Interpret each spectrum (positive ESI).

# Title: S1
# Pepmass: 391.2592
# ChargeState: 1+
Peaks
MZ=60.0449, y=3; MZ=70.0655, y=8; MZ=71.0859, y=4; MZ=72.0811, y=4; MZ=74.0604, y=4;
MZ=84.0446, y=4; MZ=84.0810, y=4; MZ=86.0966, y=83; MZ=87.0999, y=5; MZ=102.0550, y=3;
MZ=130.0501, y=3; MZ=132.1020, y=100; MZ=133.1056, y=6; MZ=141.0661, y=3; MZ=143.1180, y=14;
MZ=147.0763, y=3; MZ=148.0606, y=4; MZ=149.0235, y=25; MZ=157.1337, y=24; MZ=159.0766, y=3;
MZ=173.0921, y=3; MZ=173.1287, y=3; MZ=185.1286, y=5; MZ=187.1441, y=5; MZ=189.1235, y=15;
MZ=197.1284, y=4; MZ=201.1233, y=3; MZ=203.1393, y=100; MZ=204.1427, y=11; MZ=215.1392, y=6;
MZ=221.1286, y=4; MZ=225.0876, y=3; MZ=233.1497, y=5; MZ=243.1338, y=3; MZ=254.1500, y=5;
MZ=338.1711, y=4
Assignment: Small ions: 86.0966 C5H12N+, 70.0655 C4H8N+. Tentative formulas, best first: C22H35N2O4+ 0.49. Elutes at 0.7 min.

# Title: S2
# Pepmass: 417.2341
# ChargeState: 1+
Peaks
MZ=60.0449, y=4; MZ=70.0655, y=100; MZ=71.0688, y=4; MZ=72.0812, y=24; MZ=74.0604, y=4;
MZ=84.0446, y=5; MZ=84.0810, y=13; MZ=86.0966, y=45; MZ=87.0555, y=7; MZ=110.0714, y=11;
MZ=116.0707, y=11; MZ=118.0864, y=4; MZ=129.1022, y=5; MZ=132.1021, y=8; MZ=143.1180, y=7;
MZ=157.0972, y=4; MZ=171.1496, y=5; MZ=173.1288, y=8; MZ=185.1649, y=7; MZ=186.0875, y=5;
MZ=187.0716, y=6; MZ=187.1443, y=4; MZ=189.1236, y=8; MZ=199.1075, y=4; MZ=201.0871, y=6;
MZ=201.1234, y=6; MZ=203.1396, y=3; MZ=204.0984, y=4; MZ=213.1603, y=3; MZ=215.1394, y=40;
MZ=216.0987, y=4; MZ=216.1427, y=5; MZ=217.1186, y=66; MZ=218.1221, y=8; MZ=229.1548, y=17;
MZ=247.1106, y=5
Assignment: Likely formula C18H32N4O7 ([M+H]+, ion C18H33N4O7+). Elutes at 0.7 min.
Peak formulas, by exact mass: 229.1548 C11H21N2O3+; 217.1186 C9H17N2O4+; 215.1394 C10H19N2O3+; 201.1234 C9H17N2O3+; 201.0871 C8H13N2O4+; 189.1236 C8H17N2O3+; 187.0716 C7H11N2O4+; 186.0875 C7H12N3O3+; 185.1649 C10H21N2O+; 173.1288 C8H17N2O2+; 171.1496 C9H19N2O+; 143.1180 C7H15N2O+; 132.1021 C6H14NO2+; 129.1022 C6H13N2O+; 118.0864 C5H12NO2+; 116.0707 C5H10NO2+; 110.0714 C5H8N3+; 87.0555 C3H7N2O+; 86.0966 C5H12N+; 84.0810 C5H10N+; 84.0446 C4H6NO+; 74.0604 C3H8NO+; 72.0812 C4H10N+; 70.0655 C4H8N+

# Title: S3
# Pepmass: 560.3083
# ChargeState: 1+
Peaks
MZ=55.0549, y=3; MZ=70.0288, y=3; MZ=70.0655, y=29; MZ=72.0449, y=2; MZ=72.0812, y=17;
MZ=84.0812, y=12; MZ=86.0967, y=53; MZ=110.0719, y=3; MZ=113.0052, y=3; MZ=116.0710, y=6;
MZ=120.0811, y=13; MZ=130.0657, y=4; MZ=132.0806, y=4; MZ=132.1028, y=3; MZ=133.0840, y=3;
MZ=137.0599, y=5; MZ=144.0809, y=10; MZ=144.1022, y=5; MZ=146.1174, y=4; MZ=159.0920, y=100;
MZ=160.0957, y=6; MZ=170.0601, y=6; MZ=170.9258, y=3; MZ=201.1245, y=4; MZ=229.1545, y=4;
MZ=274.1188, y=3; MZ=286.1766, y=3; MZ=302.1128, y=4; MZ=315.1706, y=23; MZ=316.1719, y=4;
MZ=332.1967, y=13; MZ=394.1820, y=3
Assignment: Ion formula probably C28H42N5O7+. Elutes at 3.4 min.
Peak formulas, by exact mass: 332.1967 C18H26N3O3+; 315.1706 C18H23N2O3+; 302.1128 C15H16N3O4+; 201.1245 C9H17N2O3+; 170.0601 C11H8NO+; 159.0920 C10H11N2+; 146.1174 C7H16NO2+; 144.1022 C7H14NO2+; 144.0809 C10H10N+; 137.0599 C8H9O2+; 130.0657 C9H8N+; 116.0710 C5H10NO2+; 86.0967 C5H12N+; 84.0812 C5H10N+; 72.0812 C4H10N+; 70.0655 C4H8N+

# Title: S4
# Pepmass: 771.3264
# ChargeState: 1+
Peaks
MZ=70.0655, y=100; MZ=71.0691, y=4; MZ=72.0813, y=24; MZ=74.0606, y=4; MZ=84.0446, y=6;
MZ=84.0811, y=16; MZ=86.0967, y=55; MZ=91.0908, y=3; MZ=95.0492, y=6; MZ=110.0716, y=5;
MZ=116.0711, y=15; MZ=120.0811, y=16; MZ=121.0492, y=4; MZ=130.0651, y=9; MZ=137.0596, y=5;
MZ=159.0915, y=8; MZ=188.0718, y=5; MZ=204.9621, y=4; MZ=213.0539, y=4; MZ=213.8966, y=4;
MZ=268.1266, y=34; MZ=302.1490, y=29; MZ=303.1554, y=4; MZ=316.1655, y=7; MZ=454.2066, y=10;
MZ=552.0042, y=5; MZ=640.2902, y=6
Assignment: [M+Na]+ of C37H48N8O7S; a weak lead is CSCCC(NC(=O)C(Cc1c[nH]c2ccccc12)NC(=O)C(Cc1c[nH]c2ccccc12)NC(=O)C(C)NC(=O)C(NC(=O)CN)C(C)C)C(=O)O or something close to it. Another ion of the same compound would help confirm this. Elutes at 3.3 min.
Peak formulas, by exact mass: 159.0915 C10H11N2+; 130.0651 C9H8N+; 116.0711 C5H10NO2+; 110.0716 C5H8N3+; 95.0492 C6H7O+; 86.0967 C5H12N+; 84.0811 C5H10N+; 84.0446 C4H6NO+; 72.0813 C4H10N+; 70.0655 C4H8N+

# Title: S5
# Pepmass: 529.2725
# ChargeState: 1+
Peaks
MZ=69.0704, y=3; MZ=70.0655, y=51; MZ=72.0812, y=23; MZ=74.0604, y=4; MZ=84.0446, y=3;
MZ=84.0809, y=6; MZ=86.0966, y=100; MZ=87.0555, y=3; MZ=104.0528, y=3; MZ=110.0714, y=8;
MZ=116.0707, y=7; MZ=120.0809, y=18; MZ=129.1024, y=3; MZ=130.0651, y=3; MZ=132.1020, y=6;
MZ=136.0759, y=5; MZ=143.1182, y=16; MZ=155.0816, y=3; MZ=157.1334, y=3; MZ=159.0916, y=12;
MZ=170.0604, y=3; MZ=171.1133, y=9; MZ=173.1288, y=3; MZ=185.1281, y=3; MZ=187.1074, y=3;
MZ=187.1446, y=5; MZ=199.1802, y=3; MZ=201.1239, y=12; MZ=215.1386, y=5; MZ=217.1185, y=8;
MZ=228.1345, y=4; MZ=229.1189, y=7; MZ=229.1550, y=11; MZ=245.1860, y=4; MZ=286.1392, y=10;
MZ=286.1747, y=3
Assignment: Small ions: 159.0916 C10H11N2+, 116.0707 C5H10NO2+, 86.0966 C5H12N+, 84.0809 C5H10N+, 72.0812 C4H10N+, 70.0655 C4H8N+. Tentative formulas, best first: C29H41N2O5S+ 0.21. Elutes at 2.9 min.

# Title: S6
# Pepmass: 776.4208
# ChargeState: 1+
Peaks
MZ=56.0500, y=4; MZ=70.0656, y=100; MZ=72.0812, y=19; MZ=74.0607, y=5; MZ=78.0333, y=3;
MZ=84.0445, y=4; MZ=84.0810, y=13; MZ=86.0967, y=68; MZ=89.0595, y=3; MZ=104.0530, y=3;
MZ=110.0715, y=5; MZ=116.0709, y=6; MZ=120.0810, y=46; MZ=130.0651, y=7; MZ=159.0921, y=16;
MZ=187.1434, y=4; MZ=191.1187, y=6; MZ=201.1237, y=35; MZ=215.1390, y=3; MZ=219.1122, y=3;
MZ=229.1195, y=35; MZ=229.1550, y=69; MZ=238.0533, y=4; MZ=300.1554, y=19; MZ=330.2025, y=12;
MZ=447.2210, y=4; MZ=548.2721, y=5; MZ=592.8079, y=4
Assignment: Small ions: 159.0921 C10H11N2+, 130.0651 C9H8N+, 116.0709 C5H10NO2+, 86.0967 C5H12N+, 84.0810 C5H10N+, 72.0812 C4H10N+, 70.0656 C4H8N+. Elutes at 3.1 min.

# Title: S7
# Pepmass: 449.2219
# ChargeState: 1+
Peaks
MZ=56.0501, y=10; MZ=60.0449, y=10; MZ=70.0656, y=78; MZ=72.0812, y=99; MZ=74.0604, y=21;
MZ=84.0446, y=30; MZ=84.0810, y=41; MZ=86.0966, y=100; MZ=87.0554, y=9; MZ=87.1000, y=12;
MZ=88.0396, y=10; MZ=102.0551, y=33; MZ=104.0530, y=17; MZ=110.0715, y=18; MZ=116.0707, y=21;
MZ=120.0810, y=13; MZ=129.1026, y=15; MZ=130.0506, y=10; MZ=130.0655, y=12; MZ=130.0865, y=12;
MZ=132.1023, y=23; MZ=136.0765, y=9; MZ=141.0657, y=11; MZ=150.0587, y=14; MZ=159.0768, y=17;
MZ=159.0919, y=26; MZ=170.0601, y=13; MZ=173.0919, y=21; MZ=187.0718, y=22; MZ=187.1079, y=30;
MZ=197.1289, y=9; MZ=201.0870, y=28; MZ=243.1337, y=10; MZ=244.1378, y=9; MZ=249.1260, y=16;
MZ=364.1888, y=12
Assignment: Small ions: 173.0919 C7H13N2O3+, 159.0919 C10H11N2+, 141.0657 C6H9N2O2+, 136.0765 C8H10NO+, 132.1023 C6H14NO2+, 130.0655 C9H8N+, 130.0506 C5H8NO3+, 129.1026 C6H13N2O+, 116.0707 C5H10NO2+, 102.0551 C4H8NO2+, 88.0396 C3H6NO2+, 87.0554 C3H7N2O+, 86.0966 C5H12N+, 84.0810 C5H10N+, 84.0446 C4H6NO+, 74.0604 C3H8NO+, 72.0812 C4H10N+, 70.0656 C4H8N+, 60.0449 C2H6NO+, 56.0501 C3H6N+. Tentative formulas, best first: C22H33N4O4S+ 0.11. Elutes at 1.5 min.

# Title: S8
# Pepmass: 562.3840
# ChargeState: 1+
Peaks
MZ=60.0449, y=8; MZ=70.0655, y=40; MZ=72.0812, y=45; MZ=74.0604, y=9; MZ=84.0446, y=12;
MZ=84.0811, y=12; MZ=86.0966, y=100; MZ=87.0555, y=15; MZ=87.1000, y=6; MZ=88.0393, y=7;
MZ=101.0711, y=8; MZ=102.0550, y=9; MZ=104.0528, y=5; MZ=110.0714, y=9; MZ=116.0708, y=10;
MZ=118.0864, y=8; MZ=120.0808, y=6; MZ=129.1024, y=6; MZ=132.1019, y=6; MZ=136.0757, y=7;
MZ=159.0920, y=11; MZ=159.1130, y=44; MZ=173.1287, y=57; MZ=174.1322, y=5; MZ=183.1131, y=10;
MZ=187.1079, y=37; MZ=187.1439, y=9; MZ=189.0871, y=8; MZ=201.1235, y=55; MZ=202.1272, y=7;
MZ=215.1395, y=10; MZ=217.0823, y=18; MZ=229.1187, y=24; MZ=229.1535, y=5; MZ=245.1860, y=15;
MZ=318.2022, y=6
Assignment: Small ions: 159.0920 C10H11N2+, 118.0864 C5H12NO2+, 116.0708 C5H10NO2+, 102.0550 C4H8NO2+, 101.0711 C4H9N2O+, 88.0393 C3H6NO2+, 87.0555 C3H7N2O+, 86.0966 C5H12N+, 84.0811 C5H10N+, 84.0446 C4H6NO+, 74.0604 C3H8NO+, 72.0812 C4H10N+, 70.0655 C4H8N+, 60.0449 C2H6NO+. Tentative formulas, best first: C31H52N3O6+ 0.19. Elutes at 1.8 min.

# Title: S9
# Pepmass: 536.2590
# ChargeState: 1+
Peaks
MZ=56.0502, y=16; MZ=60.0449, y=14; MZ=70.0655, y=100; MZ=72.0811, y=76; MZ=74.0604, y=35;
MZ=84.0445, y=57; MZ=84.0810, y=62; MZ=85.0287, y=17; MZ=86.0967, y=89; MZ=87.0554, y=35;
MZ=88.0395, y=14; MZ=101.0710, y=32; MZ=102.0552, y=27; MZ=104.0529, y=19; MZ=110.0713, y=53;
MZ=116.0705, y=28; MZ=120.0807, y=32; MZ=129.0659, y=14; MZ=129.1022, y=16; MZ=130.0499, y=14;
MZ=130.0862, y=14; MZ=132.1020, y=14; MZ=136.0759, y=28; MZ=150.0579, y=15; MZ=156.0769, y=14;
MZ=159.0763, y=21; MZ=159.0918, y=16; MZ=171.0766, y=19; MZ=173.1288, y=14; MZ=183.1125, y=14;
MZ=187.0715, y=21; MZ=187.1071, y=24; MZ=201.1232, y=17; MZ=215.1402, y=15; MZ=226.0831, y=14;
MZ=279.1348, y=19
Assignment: Ion formula probably C21H38N5O11+. Another ion of the same compound would help confirm this. Elutes at 1.5 min.
Peak formulas, by exact mass: 279.1348 C14H19N2O4+; 226.0831 C9H12N3O4+; 215.1402 C10H19N2O3+; 201.1232 C9H17N2O3+; 187.1071 C8H15N2O3+; 187.0715 C7H11N2O4+; 183.1125 C9H15N2O2+; 173.1288 C8H17N2O2+; 171.0766 C7H11N2O3+; 159.0918 C10H11N2+; 159.0763 C6H11N2O3+; 156.0769 C6H10N3O2+; 136.0759 C8H10NO+; 132.1020 C6H14NO2+; 130.0862 C6H12NO2+; 130.0499 C5H8NO3+; 129.1022 C6H13N2O+; 129.0659 C5H9N2O2+; 116.0705 C5H10NO2+; 110.0713 C5H8N3+; 102.0552 C4H8NO2+; 101.0710 C4H9N2O+; 88.0395 C3H6NO2+; 87.0554 C3H7N2O+; 86.0967 C5H12N+; 85.0287 C4H5O2+; 84.0810 C5H10N+; 84.0445 C4H6NO+; 74.0604 C3H8NO+; 72.0811 C4H10N+; 70.0655 C4H8N+; 60.0449 C2H6NO+; 56.0502 C3H6N+

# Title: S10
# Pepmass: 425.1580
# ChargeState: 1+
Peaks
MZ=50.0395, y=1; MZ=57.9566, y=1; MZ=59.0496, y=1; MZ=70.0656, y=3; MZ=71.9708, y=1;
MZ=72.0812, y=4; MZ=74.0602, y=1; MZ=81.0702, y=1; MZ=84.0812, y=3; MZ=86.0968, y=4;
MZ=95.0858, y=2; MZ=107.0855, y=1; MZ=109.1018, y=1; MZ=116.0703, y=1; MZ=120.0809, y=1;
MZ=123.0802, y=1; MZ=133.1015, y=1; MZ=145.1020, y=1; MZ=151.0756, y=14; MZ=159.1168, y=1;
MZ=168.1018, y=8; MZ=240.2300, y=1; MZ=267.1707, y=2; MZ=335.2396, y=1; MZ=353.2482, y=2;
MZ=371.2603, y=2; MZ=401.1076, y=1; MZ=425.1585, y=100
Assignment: Small ions: 159.1168 C12H15+, 145.1020 C11H13+, 133.1015 C10H13+, 116.0703 C5H10NO2+, 109.1018 C8H13+, 107.0855 C8H11+, 95.0858 C7H11+, 86.0968 C5H12N+, 84.0812 C5H10N+, 81.0702 C6H9+, 74.0602 C3H8NO+, 72.0812 C4H10N+, 70.0656 C4H8N+, 59.0496 C3H7O+. Elutes at 3.5 min.

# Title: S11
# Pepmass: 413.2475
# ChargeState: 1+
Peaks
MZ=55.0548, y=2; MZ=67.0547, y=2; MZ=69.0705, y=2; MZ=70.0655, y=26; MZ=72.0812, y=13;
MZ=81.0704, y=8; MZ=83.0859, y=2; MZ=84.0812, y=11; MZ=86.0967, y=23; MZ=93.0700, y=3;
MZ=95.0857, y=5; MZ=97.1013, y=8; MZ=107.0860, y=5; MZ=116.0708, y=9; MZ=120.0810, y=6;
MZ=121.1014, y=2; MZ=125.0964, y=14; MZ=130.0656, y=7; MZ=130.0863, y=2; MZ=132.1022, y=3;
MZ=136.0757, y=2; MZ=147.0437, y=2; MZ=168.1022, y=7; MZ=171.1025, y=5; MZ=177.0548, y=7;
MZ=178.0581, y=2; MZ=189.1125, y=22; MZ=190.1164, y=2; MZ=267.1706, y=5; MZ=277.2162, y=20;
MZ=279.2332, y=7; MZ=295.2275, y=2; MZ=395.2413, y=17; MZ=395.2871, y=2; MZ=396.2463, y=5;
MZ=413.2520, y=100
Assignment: Small ions: 171.1025 C9H15O3+, 130.0656 C9H8N+, 125.0964 C8H13O+, 121.1014 C9H13+, 116.0708 C5H10NO2+, 107.0860 C8H11+, 97.1013 C7H13+, 95.0857 C7H11+, 93.0700 C7H9+, 86.0967 C5H12N+, 84.0812 C5H10N+, 83.0859 C6H11+, 81.0704 C6H9+, 72.0812 C4H10N+, 70.0655 C4H8N+, 69.0705 C5H9+, 67.0547 C5H7+, 55.0548 C4H7+. Tentative formulas, best first: C21H37N2O4S+ 0.18. Elutes at 3.2 min.

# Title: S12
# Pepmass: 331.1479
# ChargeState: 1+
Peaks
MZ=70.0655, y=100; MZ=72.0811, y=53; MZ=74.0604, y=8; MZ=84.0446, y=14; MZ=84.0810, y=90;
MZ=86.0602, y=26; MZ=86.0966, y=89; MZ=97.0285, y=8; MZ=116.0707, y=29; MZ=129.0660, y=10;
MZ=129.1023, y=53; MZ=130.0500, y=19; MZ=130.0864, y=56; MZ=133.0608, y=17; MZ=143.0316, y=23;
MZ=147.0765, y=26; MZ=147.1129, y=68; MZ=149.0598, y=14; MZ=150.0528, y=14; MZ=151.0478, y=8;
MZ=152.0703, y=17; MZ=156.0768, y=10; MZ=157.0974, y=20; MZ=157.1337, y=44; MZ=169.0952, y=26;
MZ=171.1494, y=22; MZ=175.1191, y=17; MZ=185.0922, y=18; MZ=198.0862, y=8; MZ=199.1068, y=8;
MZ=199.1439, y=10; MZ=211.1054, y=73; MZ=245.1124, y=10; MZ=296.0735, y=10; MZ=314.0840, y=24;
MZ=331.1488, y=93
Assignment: Ion formula probably C12H24N2NaO7+. Another ion of the same compound would help confirm this. Elutes at 0.3 min.
Peak formulas, by exact mass: 331.1488 precursor; 211.1054 C8H16N2NaO3+; 199.1439 C10H19N2O2+; 199.1068 C9H15N2O3+; 185.0922 C8H13N2O3+; 171.1494 C9H19N2O+; 169.0952 C6H14N2NaO2+; 157.1337 C8H17N2O+; 157.0974 C7H13N2O2+; 152.0703 C8H10NO2+; 151.0478 C5H8N2NaO2+; 150.0528 C6H9NNaO2+; 149.0598 C9H9O2+; 147.1129 C6H15N2O2+; 147.0765 C5H11N2O3+; 143.0316 C4H8NaO4+; 133.0608 C4H9N2O3+; 130.0864 C6H12NO2+; 130.0500 C5H8NO3+; 129.1023 C6H13N2O+; 129.0660 C5H9N2O2+; 116.0707 C5H10NO2+; 97.0285 C5H5O2+; 86.0966 C5H12N+; 86.0602 C4H8NO+; 84.0810 C5H10N+; 84.0446 C4H6NO+; 74.0604 C3H8NO+; 72.0811 C4H10N+; 70.0655 C4H8N+

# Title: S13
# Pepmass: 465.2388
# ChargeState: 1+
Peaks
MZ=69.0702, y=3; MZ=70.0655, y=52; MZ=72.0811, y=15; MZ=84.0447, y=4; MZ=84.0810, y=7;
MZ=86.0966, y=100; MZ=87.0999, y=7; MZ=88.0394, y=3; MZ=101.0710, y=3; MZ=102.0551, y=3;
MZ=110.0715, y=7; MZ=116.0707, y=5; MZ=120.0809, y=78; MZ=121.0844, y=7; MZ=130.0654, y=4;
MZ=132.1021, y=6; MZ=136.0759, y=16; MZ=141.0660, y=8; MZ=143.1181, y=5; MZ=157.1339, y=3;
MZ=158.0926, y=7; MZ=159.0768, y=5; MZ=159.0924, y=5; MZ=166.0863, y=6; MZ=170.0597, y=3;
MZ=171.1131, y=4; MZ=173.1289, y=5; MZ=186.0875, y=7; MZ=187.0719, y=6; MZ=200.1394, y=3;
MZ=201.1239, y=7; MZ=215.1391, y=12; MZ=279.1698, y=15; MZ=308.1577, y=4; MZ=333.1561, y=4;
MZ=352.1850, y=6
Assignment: Small ions: 141.0660 C6H9N2O2+, 116.0707 C5H10NO2+, 86.0966 C5H12N+, 84.0810 C5H10N+, 72.0811 C4H10N+, 70.0655 C4H8N+. Elutes at 2.5 min.

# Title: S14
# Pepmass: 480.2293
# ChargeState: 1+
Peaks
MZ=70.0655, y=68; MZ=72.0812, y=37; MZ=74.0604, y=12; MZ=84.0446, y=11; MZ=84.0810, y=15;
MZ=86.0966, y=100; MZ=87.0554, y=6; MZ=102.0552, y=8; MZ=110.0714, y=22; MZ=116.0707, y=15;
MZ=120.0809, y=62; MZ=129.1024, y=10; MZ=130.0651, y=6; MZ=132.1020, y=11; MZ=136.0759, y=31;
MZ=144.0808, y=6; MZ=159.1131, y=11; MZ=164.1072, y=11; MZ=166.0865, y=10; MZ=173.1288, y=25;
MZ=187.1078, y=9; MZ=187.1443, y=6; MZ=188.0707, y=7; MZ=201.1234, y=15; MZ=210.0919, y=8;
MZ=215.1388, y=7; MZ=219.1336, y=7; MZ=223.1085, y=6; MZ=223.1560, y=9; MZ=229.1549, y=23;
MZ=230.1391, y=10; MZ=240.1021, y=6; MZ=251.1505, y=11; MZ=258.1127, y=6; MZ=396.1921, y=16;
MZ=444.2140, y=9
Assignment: Small ions: 144.0808 C10H10N+, 130.0651 C9H8N+, 116.0707 C5H10NO2+, 102.0552 C4H8NO2+, 87.0554 C3H7N2O+, 86.0966 C5H12N+, 84.0810 C5H10N+, 84.0446 C4H6NO+, 74.0604 C3H8NO+, 72.0812 C4H10N+, 70.0655 C4H8N+. Elutes at 2.2 min.

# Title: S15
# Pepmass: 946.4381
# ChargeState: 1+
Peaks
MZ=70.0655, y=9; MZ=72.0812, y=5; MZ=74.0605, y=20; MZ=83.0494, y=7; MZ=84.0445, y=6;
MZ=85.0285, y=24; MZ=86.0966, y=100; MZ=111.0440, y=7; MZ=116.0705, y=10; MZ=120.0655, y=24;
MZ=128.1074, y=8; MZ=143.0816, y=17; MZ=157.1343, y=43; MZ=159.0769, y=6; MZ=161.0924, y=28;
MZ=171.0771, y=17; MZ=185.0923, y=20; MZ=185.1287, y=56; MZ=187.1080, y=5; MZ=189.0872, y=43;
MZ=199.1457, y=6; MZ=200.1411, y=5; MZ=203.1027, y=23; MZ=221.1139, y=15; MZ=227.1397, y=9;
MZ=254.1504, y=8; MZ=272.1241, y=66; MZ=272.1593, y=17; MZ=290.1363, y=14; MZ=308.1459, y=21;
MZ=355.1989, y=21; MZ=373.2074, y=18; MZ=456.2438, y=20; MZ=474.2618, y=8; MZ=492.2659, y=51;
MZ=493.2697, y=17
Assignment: Small ions: 157.1343 C8H17N2O+, 143.0816 C6H11N2O2+, 128.1074 C7H14NO+, 116.0705 C5H10NO2+, 86.0966 C5H12N+, 85.0285 C4H5O2+, 84.0445 C4H6NO+, 83.0494 C5H7O+, 74.0605 C3H8NO+, 70.0655 C4H8N+. Elutes at 1.6 min.

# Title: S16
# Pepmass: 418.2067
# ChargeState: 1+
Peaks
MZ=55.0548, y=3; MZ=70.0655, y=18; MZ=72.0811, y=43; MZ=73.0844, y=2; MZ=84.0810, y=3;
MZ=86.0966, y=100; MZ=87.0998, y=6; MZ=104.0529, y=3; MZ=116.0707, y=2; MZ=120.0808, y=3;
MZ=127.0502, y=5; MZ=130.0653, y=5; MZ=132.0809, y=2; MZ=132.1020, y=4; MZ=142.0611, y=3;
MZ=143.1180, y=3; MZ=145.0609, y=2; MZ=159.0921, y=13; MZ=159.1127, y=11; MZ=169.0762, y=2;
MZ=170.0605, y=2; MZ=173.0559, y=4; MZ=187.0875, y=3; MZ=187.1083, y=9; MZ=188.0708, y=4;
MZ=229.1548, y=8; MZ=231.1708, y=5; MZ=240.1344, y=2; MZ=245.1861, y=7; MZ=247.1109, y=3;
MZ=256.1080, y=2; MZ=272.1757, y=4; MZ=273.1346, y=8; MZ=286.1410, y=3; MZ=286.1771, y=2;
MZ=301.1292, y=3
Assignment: [M+H]+ of C20H27N5O5; probably CC(C)C(NC(=O)C(Cc1c[nH]c2ccccc12)NC(=O)C(N)CC(N)=O)C(=O)O or a near isomer. Elutes at 2.3 min.
Peak formulas, by exact mass: 273.1346 C14H17N4O2+; 231.1708 C11H23N2O3+; 229.1548 C11H21N2O3+; 188.0708 C11H10NO2+; 187.1083 C8H15N2O3+; 159.1127 C7H15N2O2+; 159.0921 C10H11N2+; 132.1020 C6H14NO2+; 130.0653 C9H8N+; 127.0502 C5H7N2O2+; 86.0966 C5H12N+; 72.0811 C4H10N+; 70.0655 C4H8N+
Candidates for C20H27N5O5 [M+H]+, with the chance of each: CC(C)C(NC(=O)C(Cc1c[nH]c2ccccc12)NC(=O)C(N)CC(N)=O)C(=O)O, p=72%; not listed, p=28%

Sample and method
Organism: Mus musculus
Mass spectrometer: Q Exactive
Run details: strain: C57BL/6N; method: C18 UHPLC, Q Exactive, positive mode; material: feces
Data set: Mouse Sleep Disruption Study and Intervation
